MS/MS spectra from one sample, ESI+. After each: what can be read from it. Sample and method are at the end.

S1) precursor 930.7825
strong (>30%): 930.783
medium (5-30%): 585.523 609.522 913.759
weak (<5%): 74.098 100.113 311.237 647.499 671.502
Losses from the precursor: NH3 to 913.759. By mass alone: 100.113 C6H14N+. Formula: undetermined. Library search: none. tR 10.4 min.

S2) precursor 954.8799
strong (>30%): 599.503 [C39H67O4+] 655.564 [C43H75O4+] 657.579 [C43H77O4+] 937.821
medium (5-30%): 577.520 [C37H69O4+] 601.519 [C39H69O4+] 603.534 [C39H71O4+] 605.549 [C39H73O4+] 608.568 609.571 627.532 [C41H71O4+] 629.548 [C41H73O4+] 631.565 [C41H75O4+] 653.549 659.593 681.574 919.814
weak (<5%): 607.567 [C39H75O4+]
Tentative composition C62H116NO5+. This ion alone may not settle the call. tR 10.7 min.

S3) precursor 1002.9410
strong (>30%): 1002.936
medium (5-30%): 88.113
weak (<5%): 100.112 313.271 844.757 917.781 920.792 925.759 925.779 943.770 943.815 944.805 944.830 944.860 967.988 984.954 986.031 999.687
Tentative composition C64H124NO6+. tR 11.1 min.

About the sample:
Sample metadata: run type: pooled QC
Dataset: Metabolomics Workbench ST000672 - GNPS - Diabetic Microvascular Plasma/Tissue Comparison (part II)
